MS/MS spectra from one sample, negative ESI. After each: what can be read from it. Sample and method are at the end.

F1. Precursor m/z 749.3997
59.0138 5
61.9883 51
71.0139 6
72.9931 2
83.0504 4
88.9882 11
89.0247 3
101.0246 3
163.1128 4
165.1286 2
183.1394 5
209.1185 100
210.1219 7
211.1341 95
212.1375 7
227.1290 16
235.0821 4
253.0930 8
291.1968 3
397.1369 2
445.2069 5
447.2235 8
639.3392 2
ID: Ion formula probably C36H61O16-. (p = 0.51). CE 27.5.
Annotated peaks: 59.0138 C2H3O2- | 71.0139 C3H3O2- | 88.9882 C2HO4- | 183.1394 C11H19O2- | 209.1185 C12H17O3- | 211.1341 C12H19O3- | 227.1290 C12H19O4- | 253.0930 C9H17O8- | 445.2069 C21H33O10- | 447.2235 C21H35O10-

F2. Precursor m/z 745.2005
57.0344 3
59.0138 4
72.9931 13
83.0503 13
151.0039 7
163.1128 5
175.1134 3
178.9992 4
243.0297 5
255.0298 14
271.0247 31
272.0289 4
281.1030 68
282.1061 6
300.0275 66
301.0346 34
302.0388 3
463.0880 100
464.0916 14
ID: Low-mass fragments fit 163.1128 C11H15O-, 83.0503 C5H7O-, 72.9931 C2HO3-. No confident formula. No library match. CE 27.5.

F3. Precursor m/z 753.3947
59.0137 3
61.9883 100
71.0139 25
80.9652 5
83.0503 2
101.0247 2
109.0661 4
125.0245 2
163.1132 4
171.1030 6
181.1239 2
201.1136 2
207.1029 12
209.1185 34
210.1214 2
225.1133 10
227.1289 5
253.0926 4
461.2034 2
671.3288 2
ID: Low-mass fragments fit 171.1030 C9H15O3-, 71.0139 C3H3O2-. No confident formula. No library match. CE 27.5.

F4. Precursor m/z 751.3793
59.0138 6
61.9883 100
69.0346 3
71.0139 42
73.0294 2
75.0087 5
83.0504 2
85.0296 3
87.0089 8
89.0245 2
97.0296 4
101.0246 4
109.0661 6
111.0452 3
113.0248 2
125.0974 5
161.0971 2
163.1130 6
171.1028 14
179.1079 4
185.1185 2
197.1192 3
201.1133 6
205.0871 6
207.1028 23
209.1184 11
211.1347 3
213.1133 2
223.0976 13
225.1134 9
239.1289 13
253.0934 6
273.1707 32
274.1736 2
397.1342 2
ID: Low-mass fragments fit 171.1028 C9H15O3-, 163.1130 C11H15O-, 109.0661 C7H9O-, 87.0089 C3H3O3-, 71.0139 C3H3O2-, 59.0138 C2H3O2-. Formula candidates: C41H55N2O11- (100% of fragment height). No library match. CE 27.5.

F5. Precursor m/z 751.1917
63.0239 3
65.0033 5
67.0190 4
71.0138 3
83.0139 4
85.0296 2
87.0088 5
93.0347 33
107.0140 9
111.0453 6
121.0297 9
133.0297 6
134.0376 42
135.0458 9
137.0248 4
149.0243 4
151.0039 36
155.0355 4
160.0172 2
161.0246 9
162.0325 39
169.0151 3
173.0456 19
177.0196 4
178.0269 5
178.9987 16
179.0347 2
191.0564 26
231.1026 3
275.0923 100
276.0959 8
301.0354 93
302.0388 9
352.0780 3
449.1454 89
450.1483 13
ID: Low-mass fragments fit 111.0453 C6H7O2-, 93.0347 C6H5O-, 87.0088 C3H3O3-. Possible markers: 93.0347 (phenolate). No confident formula. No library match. CE 27.5.

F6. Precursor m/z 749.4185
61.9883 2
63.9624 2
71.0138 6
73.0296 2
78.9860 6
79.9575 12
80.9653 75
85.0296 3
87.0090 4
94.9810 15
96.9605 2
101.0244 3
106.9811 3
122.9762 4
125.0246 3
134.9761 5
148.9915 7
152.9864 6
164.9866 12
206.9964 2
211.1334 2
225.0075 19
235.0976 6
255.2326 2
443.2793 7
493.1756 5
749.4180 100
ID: A weak lead: SQDG 28:2;O, C37H66O13S, [M-H]-. (p = 0.54). CE 27.5.
Annotated peaks: 71.0138 C3H3O2- | 78.9860 CH3O2S- | 80.9653 HO3S- | 85.0296 C4H5O2- | 87.0090 C3H3O3- | 94.9810 CH3O3S- | 122.9762 C2H3O4S- | 134.9761 C3H3O4S- | 148.9915 C4H5O4S- | 152.9864 C3H5O5S- | 164.9866 C4H5O5S- | 225.0075 C6H9O7S- | 235.0976 C13H15O4- | 493.1756 C21H33O11S- | 749.4180 C37H65O13S- precursor

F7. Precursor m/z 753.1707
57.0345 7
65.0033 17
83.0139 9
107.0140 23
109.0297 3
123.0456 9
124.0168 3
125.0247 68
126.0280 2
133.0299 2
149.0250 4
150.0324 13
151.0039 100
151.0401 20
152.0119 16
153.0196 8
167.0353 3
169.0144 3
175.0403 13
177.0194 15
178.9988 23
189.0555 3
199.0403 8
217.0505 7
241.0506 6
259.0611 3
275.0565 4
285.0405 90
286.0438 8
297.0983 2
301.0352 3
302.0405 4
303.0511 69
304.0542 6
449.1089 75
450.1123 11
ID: Formula candidates: C29H37O23- (97% of fragment height). If right, neutral C29H38O23, [M-H]-. If C29H37O23-: assigned ions: 449.1089 C21H21O11-, 303.0511 C15H11O7-, 285.0405 C15H9O6-, 241.0506 C14H9O4-, 217.0505 C12H9O4-, 199.0403 C12H7O3-, 177.0194 C9H5O4-, 175.0403 C10H7O3-, 153.0196 C7H5O4-, 151.0401 C8H7O3-, 149.0250 C8H5O3-, 125.0247 C6H5O3-, 123.0456 C7H7O2-, 83.0139 C4H3O2-, 65.0033 C4HO-, 57.0345 C3H5O-. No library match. CE 27.5.

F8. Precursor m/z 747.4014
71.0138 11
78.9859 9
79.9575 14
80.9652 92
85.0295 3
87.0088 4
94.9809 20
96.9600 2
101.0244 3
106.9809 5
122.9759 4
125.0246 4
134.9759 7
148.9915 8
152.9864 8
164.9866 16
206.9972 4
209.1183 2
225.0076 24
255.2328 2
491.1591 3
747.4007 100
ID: Low-mass fragments fit 71.0138 C3H3O2-. Formula candidates: C37H63O13S- (100% of fragment height). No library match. CE 27.5.

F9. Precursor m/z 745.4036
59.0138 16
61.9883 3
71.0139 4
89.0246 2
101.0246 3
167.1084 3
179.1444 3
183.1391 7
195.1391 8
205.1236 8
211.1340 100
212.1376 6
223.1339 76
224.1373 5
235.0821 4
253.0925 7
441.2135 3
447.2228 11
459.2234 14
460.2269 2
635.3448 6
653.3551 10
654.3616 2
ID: Ion formula probably C37H61O15-. (p = 0.59). CE 27.5.
Annotated peaks: 59.0138 C2H3O2- | 183.1391 C11H19O2- | 195.1391 C12H19O2- | 205.1236 C13H17O2- | 211.1340 C12H19O3- | 223.1339 C13H19O3- | 235.0821 C9H15O7- | 253.0925 C9H17O8- | 447.2228 C21H35O10- | 459.2234 C22H35O10- | 635.3448 C34H51O11- | 653.3551 C34H53O12- (C3H8O3 lost)

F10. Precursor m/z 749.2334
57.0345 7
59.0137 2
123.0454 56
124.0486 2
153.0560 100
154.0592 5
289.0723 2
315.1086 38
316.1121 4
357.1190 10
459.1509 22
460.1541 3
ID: Low-mass fragments fit 153.0560 C8H9O3-, 123.0454 C7H7O2-, 57.0345 C3H5O-. Formula candidates: C41H37N2O12- (100% of fragment height). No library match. CE 27.5.

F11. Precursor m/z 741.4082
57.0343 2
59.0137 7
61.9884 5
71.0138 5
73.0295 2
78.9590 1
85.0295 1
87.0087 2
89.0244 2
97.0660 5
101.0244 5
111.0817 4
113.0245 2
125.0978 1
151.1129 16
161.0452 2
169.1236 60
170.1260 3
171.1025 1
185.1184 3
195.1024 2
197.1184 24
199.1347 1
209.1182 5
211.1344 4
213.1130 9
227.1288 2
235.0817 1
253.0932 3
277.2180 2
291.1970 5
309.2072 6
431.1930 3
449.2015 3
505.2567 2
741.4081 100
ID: C38H61O14-; most likely C38H62O14 as [M-H]-. No structure assigned. (p = 0.75). CE 27.5.
Annotated peaks: 59.0137 C2H3O2- | 71.0138 C3H3O2- | 97.0660 C6H9O- | 101.0244 C4H5O3- | 111.0817 C7H11O- | 151.1129 C10H15O- | 169.1236 C10H17O2- | 185.1184 C10H17O3- | 197.1184 C11H17O3- | 209.1182 C12H17O3- | 211.1344 C12H19O3- | 213.1130 C11H17O4- | 253.0932 C9H17O8- | 291.1970 C18H27O3- | 309.2072 C18H29O4- | 431.1930 C20H31O10- | 449.2015 C20H33O11- | 741.4081 C38H61O14- precursor

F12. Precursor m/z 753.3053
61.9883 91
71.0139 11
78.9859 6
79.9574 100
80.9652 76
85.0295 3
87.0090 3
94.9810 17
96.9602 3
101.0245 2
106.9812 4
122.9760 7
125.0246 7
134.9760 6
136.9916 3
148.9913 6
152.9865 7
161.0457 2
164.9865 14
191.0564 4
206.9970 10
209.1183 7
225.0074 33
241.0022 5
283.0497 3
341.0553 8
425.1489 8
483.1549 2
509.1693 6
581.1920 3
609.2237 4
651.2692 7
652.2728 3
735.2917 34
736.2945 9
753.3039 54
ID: Low-mass fragments fit 125.0246 C6H5O3-, 71.0139 C3H3O2-. No confident formula. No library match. CE 27.5.

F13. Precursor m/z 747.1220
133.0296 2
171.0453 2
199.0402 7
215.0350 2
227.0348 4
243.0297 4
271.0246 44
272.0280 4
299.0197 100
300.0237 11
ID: Ion formula probably C36H27O18-. (p = 0.61). CE 27.5.
Annotated peaks: 199.0402 C12H7O3- | 243.0297 C13H7O5-

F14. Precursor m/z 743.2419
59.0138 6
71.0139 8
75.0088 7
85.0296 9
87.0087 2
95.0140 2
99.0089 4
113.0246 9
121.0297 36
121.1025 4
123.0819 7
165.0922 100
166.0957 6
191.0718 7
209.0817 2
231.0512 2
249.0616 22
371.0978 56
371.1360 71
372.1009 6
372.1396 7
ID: Low-mass fragments fit 123.0819 C8H11O-, 113.0246 C5H5O3-, 85.0296 C4H5O2-, 75.0088 C2H3O3-, 71.0139 C3H3O2-, 59.0138 C2H3O2-. No confident formula. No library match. CE 27.5.

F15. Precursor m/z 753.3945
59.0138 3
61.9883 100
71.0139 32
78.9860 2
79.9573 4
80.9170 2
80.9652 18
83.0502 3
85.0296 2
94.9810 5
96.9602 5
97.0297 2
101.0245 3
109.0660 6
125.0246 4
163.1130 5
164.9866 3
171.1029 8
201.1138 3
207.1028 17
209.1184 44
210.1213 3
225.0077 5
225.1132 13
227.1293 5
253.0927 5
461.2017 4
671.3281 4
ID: Low-mass fragments fit 171.1029 C9H15O3-, 163.1130 C11H15O-, 109.0660 C7H9O-, 71.0139 C3H3O2-. No confident formula. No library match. CE 27.5.

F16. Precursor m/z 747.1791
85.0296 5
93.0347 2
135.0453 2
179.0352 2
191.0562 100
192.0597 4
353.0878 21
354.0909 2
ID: Formula candidates: C34H35O19- (94% of fragment height). If right, neutral C34H36O19, [M-H]-. If C34H35O19-: main product ions: 353.0878 C16H17O9-, 191.0562 C7H11O6-, 85.0296 C4H5O2-. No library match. CE 27.5.

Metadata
Species named by the depositors: Hypericum longistylum
Mass spectrometer: Q Exactive
Project: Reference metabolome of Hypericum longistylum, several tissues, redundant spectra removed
